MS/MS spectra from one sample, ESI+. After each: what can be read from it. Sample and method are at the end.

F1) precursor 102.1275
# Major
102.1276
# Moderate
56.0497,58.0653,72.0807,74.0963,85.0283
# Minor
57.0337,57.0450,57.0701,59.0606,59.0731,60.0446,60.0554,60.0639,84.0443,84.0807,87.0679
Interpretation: Tentatively Triethylamine, CCN(CC)CC (C6H15N, [M+H]+). Class: Organonitrogen compounds. Elutes at 5.6 min.
Ranked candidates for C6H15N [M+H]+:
  0.69 Triethylamine, CCN(CC)CC
  0.05 hexylamine, CCCCCCN
  0.26 not listed
Peak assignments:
  102.1276 C6H16N+ (precursor)
  74.0963 C4H12N+
  72.0807 C4H10N+
  58.0653 C3H8N+
  57.0701 C4H9+

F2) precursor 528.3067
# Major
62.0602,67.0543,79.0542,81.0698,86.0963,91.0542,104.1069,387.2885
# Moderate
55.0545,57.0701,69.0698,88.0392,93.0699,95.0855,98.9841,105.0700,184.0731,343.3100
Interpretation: Tentative composition C27H47NO7P+. Elutes at 3.0 min.
Peak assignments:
  387.2885 C25H39O3+
  184.0731 C5H15NO4P+
  105.0700 C8H9+
  104.1069 C5H14NO+
  98.9841 H4O4P+
  95.0855 C7H11+
  93.0699 C7H9+
  91.0542 C7H7+
  88.0392 C3H6NO2+
  86.0963 C5H12N+
  81.0698 C6H9+
  79.0542 C6H7+
  69.0698 C5H9+
  67.0543 C5H7+
  62.0602 C2H8NO+
  57.0701 C4H9+
  55.0545 C4H7+

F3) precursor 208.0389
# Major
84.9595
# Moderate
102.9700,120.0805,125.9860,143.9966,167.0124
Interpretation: Likely calcium adduct ion: CaC7H10N3O2+. Elutes at 6.0 min.

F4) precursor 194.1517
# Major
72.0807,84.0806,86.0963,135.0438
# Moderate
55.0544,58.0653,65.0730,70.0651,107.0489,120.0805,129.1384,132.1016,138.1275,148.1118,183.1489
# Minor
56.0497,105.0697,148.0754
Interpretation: Small ions: 148.1118 C10H14N+, 138.1275 C9H16N+, 129.1384 C7H17N2+, 120.0805 C8H10N+, 107.0489 C7H7O+, 86.0963 C5H12N+, 84.0806 C5H10N+, 72.0807 C4H10N+, 70.0651 C4H8N+, 58.0653 C3H8N+, 55.0544 C4H7+. Commonly read as 120.0805 (phenylalanine immonium), 86.0963 (leucine or isoleucine immonium), 84.0806 (lysine or pipecolate immonium), though other structures fit. No formula scored well. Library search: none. Elutes at 1.5 min.

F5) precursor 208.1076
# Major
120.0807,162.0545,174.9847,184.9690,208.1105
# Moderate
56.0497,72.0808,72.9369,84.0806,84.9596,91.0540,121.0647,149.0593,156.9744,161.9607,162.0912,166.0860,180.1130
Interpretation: Tentative composition C10H14N3O2+. Some main peaks are unassigned, so the spectrum may be mixed. Elutes at 7.4 min.

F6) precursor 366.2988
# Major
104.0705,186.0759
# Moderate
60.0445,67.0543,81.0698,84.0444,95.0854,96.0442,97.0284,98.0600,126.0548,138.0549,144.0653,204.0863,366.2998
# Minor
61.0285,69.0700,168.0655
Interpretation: Tentatively the lipid FA 18:2 amide of gamma-aminobutyric acid (C22H39NO3, [M+H]+). Elutes at 3.3 min.
Peak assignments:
  366.2998 C22H40NO3+ (precursor)
  168.0655 C8H10NO3+
  144.0653 C6H10NO3+
  138.0549 C7H8NO2+
  126.0548 C6H8NO2+
  104.0705 C4H10NO2+
  98.0600 C5H8NO+
  97.0284 C5H5O2+
  96.0442 C5H6NO+
  95.0854 C7H11+
  84.0444 C4H6NO+
  81.0698 C6H9+
  69.0700 C5H9+
  67.0543 C5H7+
  61.0285 C2H5O2+
  60.0445 C2H6NO+

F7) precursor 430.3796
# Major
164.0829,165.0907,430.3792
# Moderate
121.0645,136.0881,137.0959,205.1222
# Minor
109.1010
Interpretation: Small ions: 137.0959 C9H13O+, 121.0645 C8H9O+. Formula candidates: C25H53NO2P+, score 0.15. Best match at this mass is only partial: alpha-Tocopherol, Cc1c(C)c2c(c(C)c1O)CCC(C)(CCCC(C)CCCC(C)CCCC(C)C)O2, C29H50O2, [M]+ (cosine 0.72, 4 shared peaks). Elutes at 4.2 min.

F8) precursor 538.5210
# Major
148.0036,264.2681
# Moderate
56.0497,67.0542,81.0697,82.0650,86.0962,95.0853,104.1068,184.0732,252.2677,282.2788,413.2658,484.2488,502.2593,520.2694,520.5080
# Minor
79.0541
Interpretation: Likely the lipid Cer 34:1;O2 (C34H67NO3, [M+H]+). Elutes at 4.0 min.
Peak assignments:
  520.5080 C34H66NO2+
  282.2788 C18H36NO+
  264.2681 C18H34N+
  252.2677 C17H34N+
  104.1068 C5H14NO+
  95.0853 C7H11+
  86.0962 C5H12N+
  82.0650 C5H8N+
  81.0697 C6H9+
  79.0541 C6H7+
  67.0542 C5H7+
  56.0497 C3H6N+

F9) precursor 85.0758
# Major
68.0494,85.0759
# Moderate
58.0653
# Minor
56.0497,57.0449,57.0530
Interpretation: Ion formula C4H9N2+; adduct and structure open. A better scan would help confirm this. Elutes at 5.3 min.
Peak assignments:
  85.0759 C4H9N2+ (precursor)
  68.0494 C4H6N+
  58.0653 C3H8N+
  57.0449 C2H5N2+
  56.0497 C3H6N+

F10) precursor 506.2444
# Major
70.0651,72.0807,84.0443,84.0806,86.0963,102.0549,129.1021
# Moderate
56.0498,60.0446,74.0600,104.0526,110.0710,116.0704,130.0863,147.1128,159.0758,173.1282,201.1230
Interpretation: Tentative composition C20H36N5O10+. Elutes at 1.6 min.
Peak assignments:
  201.1230 C9H17N2O3+
  173.1282 C8H17N2O2+
  159.0758 C6H11N2O3+
  147.1128 C6H15N2O2+
  130.0863 C6H12NO2+
  129.1021 C6H13N2O+
  116.0704 C5H10NO2+
  110.0710 C5H8N3+
  102.0549 C4H8NO2+
  86.0963 C5H12N+
  84.0806 C5H10N+
  84.0443 C4H6NO+
  74.0600 C3H8NO+
  72.0807 C4H10N+
  70.0651 C4H8N+
  60.0446 C2H6NO+
  56.0498 C3H6N+

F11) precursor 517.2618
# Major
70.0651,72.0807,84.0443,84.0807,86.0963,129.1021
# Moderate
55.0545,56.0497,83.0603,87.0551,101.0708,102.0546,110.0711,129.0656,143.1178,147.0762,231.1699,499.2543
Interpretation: Tentative composition C21H37N6O9+. Elutes at 1.6 min.
Peak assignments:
  231.1699 C11H23N2O3+
  147.0762 C5H11N2O3+
  143.1178 C7H15N2O+
  129.1021 C6H13N2O+
  129.0656 C5H9N2O2+
  110.0711 C5H8N3+
  102.0546 C4H8NO2+
  101.0708 C4H9N2O+
  87.0551 C3H7N2O+
  86.0963 C5H12N+
  84.0807 C5H10N+
  84.0443 C4H6NO+
  83.0603 C4H7N2+
  72.0807 C4H10N+
  70.0651 C4H8N+
  56.0497 C3H6N+
  55.0545 C4H7+

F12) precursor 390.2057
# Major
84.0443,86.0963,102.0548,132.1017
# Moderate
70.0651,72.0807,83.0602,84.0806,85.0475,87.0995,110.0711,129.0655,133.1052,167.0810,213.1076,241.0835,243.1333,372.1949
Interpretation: Tentative composition C16H29N4O7+. What was isolated is the M+1 isotope of that ion. Elutes at 1.5 min.

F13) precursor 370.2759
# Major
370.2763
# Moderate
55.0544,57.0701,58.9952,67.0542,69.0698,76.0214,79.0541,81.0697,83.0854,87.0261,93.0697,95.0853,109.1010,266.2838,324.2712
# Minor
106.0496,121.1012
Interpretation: Tentative composition C21H40NO2S+. Elutes at 3.2 min.
Ranked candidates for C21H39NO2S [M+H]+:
  0.16 CCCCCCCCC=CCCCCCCCC1NC(C(=O)O)CS1 (in silico)
  0.84 not listed
Peak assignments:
  370.2763 C21H40NO2S+ (precursor)
  324.2712 C20H38NS+
  266.2838 C18H36N+
  121.1012 C9H13+
  109.1010 C8H13+
  95.0853 C7H11+
  93.0697 C7H9+
  87.0261 C4H7S+
  83.0854 C6H11+
  81.0697 C6H9+
  79.0541 C6H7+
  76.0214 C2H6NS+
  69.0698 C5H9+
  67.0542 C5H7+
  58.9952 C2H3S+
  57.0701 C4H9+
  55.0544 C4H7+

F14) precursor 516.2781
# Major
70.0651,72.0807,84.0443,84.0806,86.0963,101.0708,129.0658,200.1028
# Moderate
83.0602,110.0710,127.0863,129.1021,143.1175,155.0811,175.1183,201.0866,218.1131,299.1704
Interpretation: Tentative composition C21H38N7O8+. A better scan would help confirm this. Elutes at 1.6 min.
Peak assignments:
  218.1131 C8H16N3O4+
  201.0866 C8H13N2O4+
  200.1028 C8H14N3O3+
  175.1183 C6H15N4O2+
  155.0811 C7H11N2O2+
  143.1175 C7H15N2O+
  129.1021 C6H13N2O+
  129.0658 C5H9N2O2+
  127.0863 C6H11N2O+
  110.0710 C5H8N3+
  101.0708 C4H9N2O+
  86.0963 C5H12N+
  84.0806 C5H10N+
  84.0443 C4H6NO+
  83.0602 C4H7N2+
  72.0807 C4H10N+
  70.0651 C4H8N+

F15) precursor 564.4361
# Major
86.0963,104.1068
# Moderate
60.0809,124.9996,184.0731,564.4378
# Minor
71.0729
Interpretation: Likely formula C30H62NO6P ([M+H]+, ion C30H63NO6P+). Class: Glycerophospholipids. Elutes at 3.2 min.
Peak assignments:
  564.4378 C30H63NO6P+ (precursor)
  184.0731 C5H15NO4P+
  124.9996 C2H6O4P+
  104.1068 C5H14NO+
  86.0963 C5H12N+
  60.0809 C3H10N+

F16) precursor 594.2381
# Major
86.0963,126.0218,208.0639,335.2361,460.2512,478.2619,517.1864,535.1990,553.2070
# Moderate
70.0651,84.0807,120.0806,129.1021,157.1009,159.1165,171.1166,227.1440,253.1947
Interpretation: Likely formula C26H43NO10S2 ([M+H]+, ion C26H44NO10S2+). Class: Steroids and steroid derivatives. Elutes at 5.9 min.
Ranked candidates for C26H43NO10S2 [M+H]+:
  0.14 CC(CCC(=O)NCCS(=O)(=O)O)C1CCC2C3C(=O)CC4CC(OS(=O)(=O)O)CCC4(C)C3CC(O)C12C (in silico)
  0.86 not listed
Peak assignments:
  478.2619 C22H40NO10+
  335.2361 C24H31O+
  253.1947 C19H25+
  208.0639 C7H14NO4S+
  171.1166 C13H15+
  159.1165 C12H15+
  157.1009 C12H13+
  126.0218 C2H8NO3S+
  120.0806 C8H10N+
  86.0963 C5H12N+
  84.0807 C5H10N+
  70.0651 C4H8N+

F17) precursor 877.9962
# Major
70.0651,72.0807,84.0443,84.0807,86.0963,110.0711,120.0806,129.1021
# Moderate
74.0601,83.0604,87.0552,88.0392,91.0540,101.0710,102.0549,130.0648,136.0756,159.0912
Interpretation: Small ions: 159.0912 C10H11N2+, 136.0756 C8H10NO+, 130.0648 C9H8N+, 129.1021 C6H13N2O+, 120.0806 C8H10N+, 110.0711 C5H8N3+, 102.0549 C4H8NO2+, 101.0710 C4H9N2O+, 91.0540 C7H7+, 88.0392 C3H6NO2+, 87.0552 C3H7N2O+, 86.0963 C5H12N+, 84.0807 C5H10N+, 84.0443 C4H6NO+, 83.0604 C4H7N2+, 74.0601 C3H8NO+, 72.0807 C4H10N+, 70.0651 C4H8N+. Commonly read as 136.0756 (tyrosine immonium), 120.0806 (phenylalanine immonium), 110.0711 (histidine immonium), though other structures fit. No formula scored well. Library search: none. Elutes at 6.0 min.

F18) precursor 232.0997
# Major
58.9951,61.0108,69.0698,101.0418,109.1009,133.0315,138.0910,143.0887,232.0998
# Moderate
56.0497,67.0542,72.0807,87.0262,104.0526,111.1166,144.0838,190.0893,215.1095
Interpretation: Ion formula C10H18NO3S+; adduct and structure open. Class: Carboxylic acids and derivatives. A better scan would help confirm this. Elutes at 2.5 min.
Ranked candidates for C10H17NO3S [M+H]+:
  0.14 CSCCC(NC(C)=CC(C)=O)C(=O)O (in silico)
  0.86 not listed
Peak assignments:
  232.0998 C10H18NO3S+ (precursor)
  190.0893 C8H16NO2S+
  144.0838 C7H14NS+
  143.0887 C8H15S+
  138.0910 C8H12NO+
  133.0315 C5H9O2S+
  111.1166 C8H15+
  109.1009 C8H13+
  104.0526 C4H10NS+
  101.0418 C5H9S+
  87.0262 C4H7S+
  72.0807 C4H10N+
  69.0698 C5H9+
  67.0542 C5H7+
  61.0108 C2H5S+
  58.9951 C2H3S+
  56.0497 C3H6N+

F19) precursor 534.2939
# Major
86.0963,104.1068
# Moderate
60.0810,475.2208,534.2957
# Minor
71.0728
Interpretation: Likely the lipid LPC 16:0 (C24H50NO7P, [M+K]+). Elutes at 3.3 min.
Peak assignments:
  534.2957 C24H50KNO7P+ (precursor)
  475.2208 C21H41KO7P+
  104.1068 C5H14NO+
  86.0963 C5H12N+
  60.0810 C3H10N+

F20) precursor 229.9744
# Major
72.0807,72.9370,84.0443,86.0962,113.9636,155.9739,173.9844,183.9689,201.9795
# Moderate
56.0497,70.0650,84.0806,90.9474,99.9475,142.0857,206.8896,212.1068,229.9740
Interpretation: Likely iron adduct ion: FeC6H8NO5+. Elutes at 6.6 min.

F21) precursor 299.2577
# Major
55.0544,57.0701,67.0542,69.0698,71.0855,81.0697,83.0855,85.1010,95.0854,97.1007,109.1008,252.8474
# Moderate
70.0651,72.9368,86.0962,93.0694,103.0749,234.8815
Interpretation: Small ions: 109.1008 C8H13+, 103.0749 C5H11O2+, 97.1007 C7H13+, 95.0854 C7H11+, 93.0694 C7H9+, 86.0962 C5H12N+, 85.1010 C6H13+, 83.0855 C6H11+, 81.0697 C6H9+, 71.0855 C5H11+, 70.0651 C4H8N+, 69.0698 C5H9+, 67.0542 C5H7+, 57.0701 C4H9+, 55.0544 C4H7+. Commonly read as 86.0962 (leucine or isoleucine immonium), 70.0651 (proline immonium), though other structures fit. No formula scored well. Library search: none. Elutes at 6.7 min.

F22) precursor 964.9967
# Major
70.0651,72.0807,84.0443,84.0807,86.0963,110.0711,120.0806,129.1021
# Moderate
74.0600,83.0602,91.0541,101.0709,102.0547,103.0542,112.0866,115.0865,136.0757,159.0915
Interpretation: Small ions: 159.0915 C10H11N2+, 136.0757 C8H10NO+, 129.1021 C6H13N2O+, 120.0806 C8H10N+, 115.0865 C5H11N2O+, 112.0866 C5H10N3+, 110.0711 C5H8N3+, 103.0542 C8H7+, 102.0547 C4H8NO2+, 101.0709 C4H9N2O+, 91.0541 C7H7+, 86.0963 C5H12N+, 84.0807 C5H10N+, 84.0443 C4H6NO+, 83.0602 C4H7N2+, 74.0600 C3H8NO+, 72.0807 C4H10N+, 70.0651 C4H8N+. Commonly read as 136.0757 (tyrosine immonium), 120.0806 (phenylalanine immonium), 110.0711 (histidine immonium), though other structures fit. No formula scored well. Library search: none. Elutes at 5.9 min.

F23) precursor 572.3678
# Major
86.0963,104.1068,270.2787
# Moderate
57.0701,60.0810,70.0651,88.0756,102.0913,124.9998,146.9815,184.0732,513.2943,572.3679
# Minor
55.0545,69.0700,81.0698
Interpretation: Likely the lipid LPC 20:1 (C28H56NO7P, [M+Na]+). Another ion of the same compound would help confirm this. Elutes at 3.3 min.
Peak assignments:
  572.3679 C28H56NNaO7P+ (precursor)
  513.2943 C25H47NaO7P+
  270.2787 C17H36NO+
  146.9815 C2H5NaO4P+
  104.1068 C5H14NO+
  102.0913 C5H12NO+
  88.0756 C4H10NO+
  86.0963 C5H12N+
  81.0698 C6H9+
  70.0651 C4H8N+
  69.0700 C5H9+
  60.0810 C3H10N+
  57.0701 C4H9+
  55.0545 C4H7+

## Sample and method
Species: Mus musculus
Mass spectrometer: Q Exactive
Sample metadata: time: 12 days post infection; distance from anus: 50 cm; health: Chagas disease; setting: duodenum; material: small intestine tissue; treatment: Trypanosoma cruzi infection; method: C8 reverse phase, positive mode, Q Exactive ddMS2
Data set: Mice GIMap Small-Intestine Positive
